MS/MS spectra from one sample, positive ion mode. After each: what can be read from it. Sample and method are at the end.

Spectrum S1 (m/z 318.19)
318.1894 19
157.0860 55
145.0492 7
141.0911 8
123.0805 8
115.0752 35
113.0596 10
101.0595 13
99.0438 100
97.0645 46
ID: By mass alone: 157.0860 C8H13O3+, 145.0492 C6H9O4+, 141.0911 C8H13O2+, 123.0805 C8H11O+, 115.0752 C6H11O2+, 113.0596 C6H9O2+, 101.0595 C5H9O2+, 99.0438 C5H7O2+, 97.0645 C6H9O+. No formula scored well. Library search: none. RT = 465 s

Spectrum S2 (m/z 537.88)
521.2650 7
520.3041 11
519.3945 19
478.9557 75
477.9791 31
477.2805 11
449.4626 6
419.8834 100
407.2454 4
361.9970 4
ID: Reads as inorganic or metal-containing ion. A better scan would help confirm this. (p = 0.78). RT = 452 s

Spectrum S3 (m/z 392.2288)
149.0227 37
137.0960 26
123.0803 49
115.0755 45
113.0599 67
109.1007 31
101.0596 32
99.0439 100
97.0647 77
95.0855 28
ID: By mass alone: 137.0960 C9H13O+, 123.0803 C8H11O+, 115.0755 C6H11O2+, 113.0599 C6H9O2+, 101.0596 C5H9O2+, 99.0439 C5H7O2+, 97.0647 C6H9O+, 95.0855 C7H11+. No formula scored well. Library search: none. RT = 449 s

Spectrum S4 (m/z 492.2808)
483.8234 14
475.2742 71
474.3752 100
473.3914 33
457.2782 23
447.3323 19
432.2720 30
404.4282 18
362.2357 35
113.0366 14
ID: No formula scored well. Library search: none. RT = 459 s

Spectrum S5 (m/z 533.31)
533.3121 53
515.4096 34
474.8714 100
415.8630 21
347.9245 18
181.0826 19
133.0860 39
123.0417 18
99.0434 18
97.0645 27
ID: By mass alone: 133.0860 C6H13O3+, 97.0645 C6H9O+. Often a marker: 133.0860 (polyethylene glycol unit); isomers are possible. No formula scored well. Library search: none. RT = 456 s

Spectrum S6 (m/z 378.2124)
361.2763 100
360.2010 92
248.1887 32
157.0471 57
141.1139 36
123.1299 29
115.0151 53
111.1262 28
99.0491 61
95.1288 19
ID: By mass alone: 141.1139 C6H13N4+. No formula scored well. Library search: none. RT = 474 s

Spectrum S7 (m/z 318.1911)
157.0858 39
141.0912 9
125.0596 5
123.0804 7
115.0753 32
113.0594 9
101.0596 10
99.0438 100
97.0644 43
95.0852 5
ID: By mass alone: 157.0858 C8H13O3+, 141.0912 C8H13O2+, 125.0596 C7H9O2+, 123.0804 C8H11O+, 115.0753 C6H11O2+, 113.0594 C6H9O2+, 101.0596 C5H9O2+, 99.0438 C5H7O2+, 97.0644 C6H9O+, 95.0852 C7H11+. No formula scored well. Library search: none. RT = 454 s

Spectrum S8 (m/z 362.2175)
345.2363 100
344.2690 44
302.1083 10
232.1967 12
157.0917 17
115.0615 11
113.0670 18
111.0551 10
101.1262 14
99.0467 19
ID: By mass alone: 111.0551 C5H7N2O+. No formula scored well. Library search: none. RT = 452 s

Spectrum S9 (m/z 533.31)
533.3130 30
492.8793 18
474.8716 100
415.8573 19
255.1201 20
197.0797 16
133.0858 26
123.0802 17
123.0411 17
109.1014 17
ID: By mass alone: 133.0858 C6H13O3+, 123.0802 C8H11O+, 109.1014 C8H13+. Often a marker: 133.0858 (polyethylene glycol unit); isomers are possible. No formula scored well. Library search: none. RT = 467 s

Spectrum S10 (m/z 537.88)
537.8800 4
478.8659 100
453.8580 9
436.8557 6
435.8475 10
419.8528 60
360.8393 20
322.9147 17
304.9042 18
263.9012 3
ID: Reads as inorganic or metal-containing ion. (p = 0.80). RT = 451 s

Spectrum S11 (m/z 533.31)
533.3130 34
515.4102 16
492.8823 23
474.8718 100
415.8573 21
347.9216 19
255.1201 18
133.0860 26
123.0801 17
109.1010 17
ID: By mass alone: 133.0860 C6H13O3+, 123.0801 C8H11O+, 109.1010 C8H13+. Often a marker: 133.0860 (polyethylene glycol unit); isomers are possible. No formula scored well. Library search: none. RT = 448 s

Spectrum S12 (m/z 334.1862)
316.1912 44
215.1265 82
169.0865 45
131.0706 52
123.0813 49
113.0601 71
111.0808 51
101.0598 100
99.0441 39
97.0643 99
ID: By mass alone: 131.0706 C6H11O3+, 113.0601 C6H9O2+, 111.0808 C7H11O+, 101.0598 C5H9O2+, 99.0441 C5H7O2+, 97.0643 C6H9O+. No formula scored well. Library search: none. RT = 464 s

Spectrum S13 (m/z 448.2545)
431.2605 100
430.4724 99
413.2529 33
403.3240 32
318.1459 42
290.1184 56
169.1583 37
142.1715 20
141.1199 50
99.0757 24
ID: By mass alone: 169.1583 C11H21O+. No formula scored well. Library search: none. RT = 455 s

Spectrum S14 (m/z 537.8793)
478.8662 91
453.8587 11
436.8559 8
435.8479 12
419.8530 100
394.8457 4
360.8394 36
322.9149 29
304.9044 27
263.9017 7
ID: Reads as inorganic or metal-containing ion. (p = 0.80). RT = 463 s

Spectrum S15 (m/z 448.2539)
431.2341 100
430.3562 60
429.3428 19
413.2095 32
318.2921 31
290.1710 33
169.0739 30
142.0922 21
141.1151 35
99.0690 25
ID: No formula scored well. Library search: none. RT = 472 s

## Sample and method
Instrument: LTQ Velos ETD
Run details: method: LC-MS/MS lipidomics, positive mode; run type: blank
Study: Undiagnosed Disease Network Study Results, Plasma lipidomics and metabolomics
